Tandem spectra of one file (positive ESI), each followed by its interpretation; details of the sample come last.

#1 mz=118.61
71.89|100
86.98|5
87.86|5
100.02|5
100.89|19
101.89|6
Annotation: Likely inorganic or metal-containing ion. Confidence 0.65.

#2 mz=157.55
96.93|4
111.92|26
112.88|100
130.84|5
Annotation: Likely inorganic or metal-containing ion. Confidence 0.65.

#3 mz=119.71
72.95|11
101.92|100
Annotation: Likely inorganic or metal-containing ion. Confidence 0.65.

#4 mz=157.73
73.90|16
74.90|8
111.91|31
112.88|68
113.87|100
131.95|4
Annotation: Likely inorganic or metal-containing ion. Confidence 0.65.

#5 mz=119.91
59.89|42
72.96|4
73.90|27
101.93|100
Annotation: Likely inorganic or metal-containing ion. Confidence 0.65.

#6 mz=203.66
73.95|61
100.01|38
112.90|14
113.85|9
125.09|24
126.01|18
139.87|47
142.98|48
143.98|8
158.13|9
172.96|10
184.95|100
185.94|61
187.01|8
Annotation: Likely inorganic or metal-containing ion. Confidence 0.65.

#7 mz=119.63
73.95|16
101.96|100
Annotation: Likely inorganic or metal-containing ion. Confidence 0.65.

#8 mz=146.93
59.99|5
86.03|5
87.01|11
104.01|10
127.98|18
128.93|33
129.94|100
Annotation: Likely inorganic or metal-containing ion. Confidence 0.65.

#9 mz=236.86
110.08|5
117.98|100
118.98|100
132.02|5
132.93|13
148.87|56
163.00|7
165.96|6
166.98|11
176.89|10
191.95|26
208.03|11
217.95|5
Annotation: Likely inorganic or metal-containing ion. Confidence 0.65.

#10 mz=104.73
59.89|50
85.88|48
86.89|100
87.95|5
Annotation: Likely inorganic or metal-containing ion. Confidence 0.65.

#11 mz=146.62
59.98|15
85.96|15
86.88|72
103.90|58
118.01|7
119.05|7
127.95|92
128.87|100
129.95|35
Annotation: Likely inorganic or metal-containing ion. Confidence 0.65.

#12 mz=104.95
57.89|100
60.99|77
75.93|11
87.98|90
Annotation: Likely inorganic or metal-containing ion. Confidence 0.65.

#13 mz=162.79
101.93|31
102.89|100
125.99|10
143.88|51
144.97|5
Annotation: Likely inorganic or metal-containing ion. Confidence 0.65.

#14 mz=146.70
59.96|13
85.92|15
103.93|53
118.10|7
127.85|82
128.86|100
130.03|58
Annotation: Likely inorganic or metal-containing ion. Confidence 0.65.

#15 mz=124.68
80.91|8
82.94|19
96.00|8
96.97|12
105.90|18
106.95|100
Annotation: Likely inorganic or metal-containing ion. Confidence 0.65.

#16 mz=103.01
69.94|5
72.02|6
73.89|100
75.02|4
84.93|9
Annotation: Likely inorganic or metal-containing ion. Confidence 0.65.

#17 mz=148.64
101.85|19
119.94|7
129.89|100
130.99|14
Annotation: Likely inorganic or metal-containing ion. Confidence 0.65.

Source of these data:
Source: Streptomyces coelicolor
Acquired on: LTQ FT
Preparation in this study: nanoDESI-MS directly from colonies on agar; polar and non-polar extraction solvents; LTQ FT instrument.
Study design: Streptomyces coelicolor colonies on agar were analysed by nanoDESI-MS to test the effect of an actinobacterial signaling metabolite (HYM) compared with untreated controls. Colonies were sampled over several days in polar and non-polar modes.
This injection: material: colony on agar; method: nanoDESI-MS non-polar; treatment: HYM signaling metabolite; time: day 3
Project: Streptomyces coelicolor vs. bacterial signaling molecules
Repository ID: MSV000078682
